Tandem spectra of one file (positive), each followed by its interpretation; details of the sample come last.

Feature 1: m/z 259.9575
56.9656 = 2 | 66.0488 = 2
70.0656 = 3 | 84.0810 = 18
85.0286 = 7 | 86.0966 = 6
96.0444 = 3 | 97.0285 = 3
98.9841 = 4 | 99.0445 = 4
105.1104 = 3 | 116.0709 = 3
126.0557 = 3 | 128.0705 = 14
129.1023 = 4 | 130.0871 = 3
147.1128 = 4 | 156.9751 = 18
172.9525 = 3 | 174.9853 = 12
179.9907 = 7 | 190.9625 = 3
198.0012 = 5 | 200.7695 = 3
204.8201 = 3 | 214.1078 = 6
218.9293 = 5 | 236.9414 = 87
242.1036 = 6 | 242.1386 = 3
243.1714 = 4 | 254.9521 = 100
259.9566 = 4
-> No confident match or formula. Elutes at 26 s.

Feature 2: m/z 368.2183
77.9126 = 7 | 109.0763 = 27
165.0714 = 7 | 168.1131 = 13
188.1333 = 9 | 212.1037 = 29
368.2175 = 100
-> Ion C18H30N3O5+, likely [M+H]+ of C18H29N3O5; structure open. Estimated probability 0.86. Elutes at 57 s.
Fragment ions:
  368.2175 = C18H30N3O5+ precursor
  212.1037 = C9H14N3O3+
  168.1131 = C8H14N3O+
  109.0763 = C6H9N2+

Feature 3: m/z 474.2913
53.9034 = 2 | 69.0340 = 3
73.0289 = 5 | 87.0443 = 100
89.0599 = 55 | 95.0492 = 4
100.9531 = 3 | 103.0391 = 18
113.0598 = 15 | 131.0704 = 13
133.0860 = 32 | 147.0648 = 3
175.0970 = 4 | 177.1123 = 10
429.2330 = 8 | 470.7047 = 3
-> Ion C20H44NO11+, likely [M+NH4]+ of C20H40O11; structure open. Estimated probability 0.87. Elutes at 149 s.
Candidates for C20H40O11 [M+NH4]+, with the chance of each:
  O=C(O)CCCOCCOCCOCCOCCOCCOCCOCCOCCO (in silico) (0.07)
  COC(=O)CCOCCOCCOCCOCCOCCOCCOCCOCCO (0.06)
  none of these (0.87)
Fragment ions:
  429.2330 = C18H37O11+ (loss of C2H7N)
  177.1123 = C8H17O4+
  175.0970 = C8H15O4+
  133.0860 = C6H13O3+
  131.0704 = C6H11O3+
  113.0598 = C6H9O2+
  103.0391 = C4H7O3+
  95.0492 = C6H7O+
  89.0599 = C4H9O2+
  87.0443 = C4H7O2+
  73.0289 = C3H5O2+

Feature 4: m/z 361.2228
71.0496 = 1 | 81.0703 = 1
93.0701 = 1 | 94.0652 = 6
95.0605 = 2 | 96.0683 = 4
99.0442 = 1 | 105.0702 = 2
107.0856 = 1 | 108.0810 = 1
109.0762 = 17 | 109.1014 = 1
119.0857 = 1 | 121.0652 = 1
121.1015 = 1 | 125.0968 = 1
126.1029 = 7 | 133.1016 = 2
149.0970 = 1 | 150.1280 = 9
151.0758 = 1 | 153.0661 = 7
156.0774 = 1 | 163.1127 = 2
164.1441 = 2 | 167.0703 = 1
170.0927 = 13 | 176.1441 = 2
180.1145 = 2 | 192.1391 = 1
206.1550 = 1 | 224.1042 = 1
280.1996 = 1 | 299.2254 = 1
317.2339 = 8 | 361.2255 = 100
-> Neutral losses: CO2 to 317.2339. Small ions: 170.0927 C7H12N3O2+, 164.1441 C11H18N+, 153.0661 C7H9N2O2+, 151.0758 C9H11O2+, 150.1280 C10H16N+, 133.1016 C10H13+, 126.1029 C6H12N3+, 121.1015 C9H13+, 121.0652 C8H9O+, 119.0857 C9H11+, 109.1014 C8H13+, 109.0762 C6H9N2+, 108.0810 C7H10N+, 107.0856 C8H11+, 105.0702 C8H9+, 99.0442 C5H7O2+, 95.0605 C5H7N2+, 94.0652 C6H8N+, 93.0701 C7H9+, 81.0703 C6H9+, 71.0496 C4H7O+. Elutes at 205 s.

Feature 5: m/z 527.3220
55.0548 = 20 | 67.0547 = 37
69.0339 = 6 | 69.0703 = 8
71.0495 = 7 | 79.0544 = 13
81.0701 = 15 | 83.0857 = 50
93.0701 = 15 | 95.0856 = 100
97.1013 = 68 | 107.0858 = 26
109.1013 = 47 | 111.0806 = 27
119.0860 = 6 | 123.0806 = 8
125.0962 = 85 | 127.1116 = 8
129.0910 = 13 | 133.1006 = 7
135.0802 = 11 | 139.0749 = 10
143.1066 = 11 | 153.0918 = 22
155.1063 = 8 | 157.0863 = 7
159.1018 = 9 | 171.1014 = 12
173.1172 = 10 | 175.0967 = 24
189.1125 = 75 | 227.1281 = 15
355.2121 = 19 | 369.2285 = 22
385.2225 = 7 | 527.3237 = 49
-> Tentative formulas, best first: C28H47O9+ (score 0.84, explains 100%). If C28H47O9+: main product ions: 385.2225 C20H33O7+, 369.2285 C20H33O6+, 355.2121 C19H31O6+, 227.1281 C12H19O4+, 189.1125 C9H17O4+, 175.0967 C8H15O4+, 173.1172 C9H17O3+, 171.1014 C9H15O3+, 159.1018 C8H15O3+, 157.0863 C8H13O3+, 155.1063 C9H15O2+, 153.0918 C9H13O2+, 143.1066 C8H15O2+, 139.0749 C8H11O2+, 135.0802 C9H11O+, 133.1006 C10H13+, 129.0910 C7H13O2+, 127.1116 C8H15O+, 125.0962 C8H13O+, 123.0806 C8H11O+, 119.0860 C9H11+, 111.0806 C7H11O+, 109.1013 C8H13+, 107.0858 C8H11+, 97.1013 C7H13+, 95.0856 C7H11+, 93.0701 C7H9+, 83.0857 C6H11+, 81.0701 C6H9+, 79.0544 C6H7+, 71.0495 C4H7O+, 69.0703 C5H9+, 69.0339 C4H5O+, 67.0547 C5H7+, 55.0548 C4H7+. Elutes at 286 s.

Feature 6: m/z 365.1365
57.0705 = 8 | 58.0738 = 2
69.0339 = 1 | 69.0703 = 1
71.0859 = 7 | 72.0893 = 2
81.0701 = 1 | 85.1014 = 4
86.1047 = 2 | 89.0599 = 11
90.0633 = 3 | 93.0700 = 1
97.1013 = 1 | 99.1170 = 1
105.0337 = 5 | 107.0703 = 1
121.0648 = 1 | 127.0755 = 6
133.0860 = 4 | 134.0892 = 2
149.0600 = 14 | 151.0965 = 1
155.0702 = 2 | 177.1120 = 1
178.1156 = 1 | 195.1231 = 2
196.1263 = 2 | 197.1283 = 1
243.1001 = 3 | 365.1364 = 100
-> Tentative formulas, best first: C15H26O8P+ (score 0.47, explains 78%); C20H22NaO5+ (score 0.12, explains 78%). Small ions: 155.0702 C8H11O3+, 133.0860 C6H13O3+, 127.0755 C7H11O2+, 121.0648 C8H9O+, 107.0703 C4H11O3+, 89.0599 C4H9O2+, 85.1014 C6H13+, 71.0859 C5H11+, 69.0339 C4H5O+, 57.0705 C4H9+. Elutes at 337 s.

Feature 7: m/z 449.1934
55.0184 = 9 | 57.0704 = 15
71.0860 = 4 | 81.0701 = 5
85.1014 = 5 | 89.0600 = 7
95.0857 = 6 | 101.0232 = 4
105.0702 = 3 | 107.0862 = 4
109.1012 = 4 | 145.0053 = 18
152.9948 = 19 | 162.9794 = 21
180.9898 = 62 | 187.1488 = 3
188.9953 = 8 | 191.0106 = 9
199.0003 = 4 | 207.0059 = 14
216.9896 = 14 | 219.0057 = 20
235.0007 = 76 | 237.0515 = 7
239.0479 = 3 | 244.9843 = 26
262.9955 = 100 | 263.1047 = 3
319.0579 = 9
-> Tentative formulas, best first: C20H34O9P+ (score 0.40, explains 97%); C25H30NaO6+ (score 0.13, explains 92%). Small ions: 95.0857 C7H11+, 89.0600 C4H9O2+, 85.1014 C6H13+, 57.0704 C4H9+, 55.0184 C3H3O+. Elutes at 389 s.

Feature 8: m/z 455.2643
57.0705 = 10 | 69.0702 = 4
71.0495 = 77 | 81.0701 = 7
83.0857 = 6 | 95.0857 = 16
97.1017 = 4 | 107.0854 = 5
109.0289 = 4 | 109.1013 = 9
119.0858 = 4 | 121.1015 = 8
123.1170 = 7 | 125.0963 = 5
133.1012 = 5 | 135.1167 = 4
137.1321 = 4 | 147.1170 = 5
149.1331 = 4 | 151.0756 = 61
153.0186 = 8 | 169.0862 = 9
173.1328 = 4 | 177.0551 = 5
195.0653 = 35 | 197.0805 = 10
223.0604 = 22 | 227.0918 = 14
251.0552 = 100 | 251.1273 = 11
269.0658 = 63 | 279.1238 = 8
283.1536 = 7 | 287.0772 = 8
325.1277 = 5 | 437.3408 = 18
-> Tentative formulas, best first: C24H39O8+ (score 0.75, explains 84%). If C24H39O8+: assigned ions: 325.1277 C16H21O7+, 287.0772 C12H15O8+, 283.1536 C15H23O5+, 279.1238 C15H19O5+, 269.0658 C12H13O7+, 251.1273 C14H19O4+, 227.0918 C11H15O5+, 223.0604 C11H11O5+, 197.0805 C10H13O4+, 195.0653 C10H11O4+, 177.0551 C10H9O3+, 169.0862 C9H13O3+, 153.0186 C7H5O4+, 151.0756 C9H11O2+, 147.1170 C11H15+, 133.1012 C10H13+, 125.0963 C8H13O+, 123.1170 C9H15+, 121.1015 C9H13+, 119.0858 C9H11+, 109.1013 C8H13+, 107.0854 C8H11+, 97.1017 C7H13+, 95.0857 C7H11+, 83.0857 C6H11+, 81.0701 C6H9+, 71.0495 C4H7O+, 69.0702 C5H9+, 57.0705 C4H9+. Elutes at 407 s.

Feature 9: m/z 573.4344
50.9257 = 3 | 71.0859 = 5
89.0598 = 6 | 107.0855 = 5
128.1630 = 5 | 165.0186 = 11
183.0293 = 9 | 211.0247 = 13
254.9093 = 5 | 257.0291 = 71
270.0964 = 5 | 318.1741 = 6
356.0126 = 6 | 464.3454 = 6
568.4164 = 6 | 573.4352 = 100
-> Tentative composition C30H62NaO8+. Another ion of the same compound would help confirm this. Elutes at 417 s.

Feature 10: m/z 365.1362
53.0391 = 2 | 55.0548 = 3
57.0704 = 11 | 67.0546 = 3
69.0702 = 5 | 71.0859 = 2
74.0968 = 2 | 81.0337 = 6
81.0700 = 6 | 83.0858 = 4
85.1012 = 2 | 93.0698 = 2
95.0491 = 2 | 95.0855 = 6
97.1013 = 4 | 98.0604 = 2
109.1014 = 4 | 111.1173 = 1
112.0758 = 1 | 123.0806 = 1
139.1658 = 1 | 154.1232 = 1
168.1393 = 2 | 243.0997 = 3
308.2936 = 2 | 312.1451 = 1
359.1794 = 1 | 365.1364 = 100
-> Tentative composition C20H22NaO5+. Estimated probability 0.73. Elutes at 448 s.
Fragment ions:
  365.1364 = C20H22NaO5+ precursor
  243.0997 = C13H16NaO3+
  123.0806 = C8H11O+
  111.1173 = C8H15+
  109.1014 = C8H13+
  97.1013 = C7H13+
  95.0855 = C7H11+
  95.0491 = C6H7O+
  93.0698 = C7H9+
  85.1012 = C6H13+
  83.0858 = C6H11+
  81.0700 = C6H9+
  81.0337 = C5H5O+
  71.0859 = C5H11+
  69.0702 = C5H9+
  67.0546 = C5H7+
  57.0704 = C4H9+
  55.0548 = C4H7+
  53.0391 = C4H5+

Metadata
Sample origin: Homo sapiens
Mass spectrometer: Q Exactive
Clinical group: Staphylococcus aureus device infection
Method: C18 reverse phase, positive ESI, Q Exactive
Material: saliva swab
Treatment: bacteriophage therapy with antibiotics
Time: day 7
Extract: methanol-water (4:1)
Title: Bacteriophage
